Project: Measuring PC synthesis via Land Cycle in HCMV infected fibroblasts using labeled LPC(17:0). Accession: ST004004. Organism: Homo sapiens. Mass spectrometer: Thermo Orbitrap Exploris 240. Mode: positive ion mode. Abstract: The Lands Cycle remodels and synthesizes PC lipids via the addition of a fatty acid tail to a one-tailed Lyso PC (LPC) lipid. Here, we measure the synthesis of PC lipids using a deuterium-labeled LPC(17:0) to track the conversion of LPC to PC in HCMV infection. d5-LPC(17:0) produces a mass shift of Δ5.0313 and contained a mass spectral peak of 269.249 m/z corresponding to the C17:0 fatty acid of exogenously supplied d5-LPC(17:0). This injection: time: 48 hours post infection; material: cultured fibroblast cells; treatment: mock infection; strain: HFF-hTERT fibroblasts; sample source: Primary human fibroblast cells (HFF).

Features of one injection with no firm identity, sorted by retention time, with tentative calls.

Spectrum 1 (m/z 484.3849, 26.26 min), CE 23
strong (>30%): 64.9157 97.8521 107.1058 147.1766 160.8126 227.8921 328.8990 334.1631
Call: Ion formula probably C24H54NO8+. A better scan would help confirm this. Some main peaks are unassigned, so the spectrum may be mixed. The spectrum may be mixed.

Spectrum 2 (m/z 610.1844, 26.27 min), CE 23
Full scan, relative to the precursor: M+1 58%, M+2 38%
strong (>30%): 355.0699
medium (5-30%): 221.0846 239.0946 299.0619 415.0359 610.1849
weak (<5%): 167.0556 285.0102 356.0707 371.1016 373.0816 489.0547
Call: Likely siloxane background ion. Confidence 0.95.

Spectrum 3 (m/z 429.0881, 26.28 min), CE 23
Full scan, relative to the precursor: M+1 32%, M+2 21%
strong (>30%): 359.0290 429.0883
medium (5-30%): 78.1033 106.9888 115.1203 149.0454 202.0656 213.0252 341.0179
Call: Likely siloxane background ion. Confidence 0.95.

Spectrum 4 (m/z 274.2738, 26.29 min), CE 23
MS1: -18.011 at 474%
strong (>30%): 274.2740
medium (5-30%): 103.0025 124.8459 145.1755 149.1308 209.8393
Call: Ion formula probably C16H36NO2+.

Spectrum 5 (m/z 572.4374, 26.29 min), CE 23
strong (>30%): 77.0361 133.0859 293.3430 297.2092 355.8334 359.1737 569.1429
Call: Ion formula probably C28H62NO10+. A better scan would help confirm this. Some main peaks are unassigned, so the spectrum may be mixed.

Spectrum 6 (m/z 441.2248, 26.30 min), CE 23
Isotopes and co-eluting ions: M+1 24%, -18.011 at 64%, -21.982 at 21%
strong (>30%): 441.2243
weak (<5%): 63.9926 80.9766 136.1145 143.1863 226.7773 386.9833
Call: Ion formula probably C24H34NaO6+. This ion alone may not settle the call.

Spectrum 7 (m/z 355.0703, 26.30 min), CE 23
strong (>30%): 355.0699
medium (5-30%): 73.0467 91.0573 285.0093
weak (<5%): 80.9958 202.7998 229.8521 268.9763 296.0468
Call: Likely siloxane background ion. Confidence 0.95.

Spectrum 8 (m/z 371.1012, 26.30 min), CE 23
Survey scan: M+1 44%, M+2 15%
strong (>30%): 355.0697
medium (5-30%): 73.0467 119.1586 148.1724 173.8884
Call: Likely siloxane background ion. A better scan would help confirm this. Confidence 0.93.

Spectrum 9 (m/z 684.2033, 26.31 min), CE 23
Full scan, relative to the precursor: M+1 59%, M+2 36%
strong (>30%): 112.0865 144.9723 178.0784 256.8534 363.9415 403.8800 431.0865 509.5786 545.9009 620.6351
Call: Likely siloxane background ion. A better scan would help confirm this. Confidence 0.93.

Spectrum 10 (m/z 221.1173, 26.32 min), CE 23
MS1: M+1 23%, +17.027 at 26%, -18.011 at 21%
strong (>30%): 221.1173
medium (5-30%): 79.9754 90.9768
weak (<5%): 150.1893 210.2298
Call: The ion is C13H17O3+. A better scan would help confirm this.

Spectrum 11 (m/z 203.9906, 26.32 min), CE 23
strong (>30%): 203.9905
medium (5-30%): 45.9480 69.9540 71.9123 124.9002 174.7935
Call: Likely inorganic or metal-containing ion. Confidence 0.65.

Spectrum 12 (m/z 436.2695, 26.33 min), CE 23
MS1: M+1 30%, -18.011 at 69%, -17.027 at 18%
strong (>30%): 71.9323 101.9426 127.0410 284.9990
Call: Ion formula probably C24H38NO6+. Some main peaks are unassigned, so the spectrum may be mixed.

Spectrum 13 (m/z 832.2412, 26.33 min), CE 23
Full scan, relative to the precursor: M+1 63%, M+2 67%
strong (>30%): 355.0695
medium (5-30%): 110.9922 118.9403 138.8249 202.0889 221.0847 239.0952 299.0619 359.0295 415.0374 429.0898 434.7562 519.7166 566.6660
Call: Likely siloxane background ion. Confidence 0.95.

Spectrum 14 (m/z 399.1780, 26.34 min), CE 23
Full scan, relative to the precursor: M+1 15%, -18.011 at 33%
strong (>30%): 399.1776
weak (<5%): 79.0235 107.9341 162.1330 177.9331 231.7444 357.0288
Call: Ion formula probably C21H28NaO6+. A better scan would help confirm this.

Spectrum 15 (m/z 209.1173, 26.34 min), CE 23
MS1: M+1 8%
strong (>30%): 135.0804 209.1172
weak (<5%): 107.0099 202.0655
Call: Likely formula C12H16O3 ([M+H]+, ion C12H17O3+). Confidence 0.71.
Assigned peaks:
- 209.1172 C12H17O3+ precursor
- 135.0804 C9H11O+ (C3H6O2 lost)
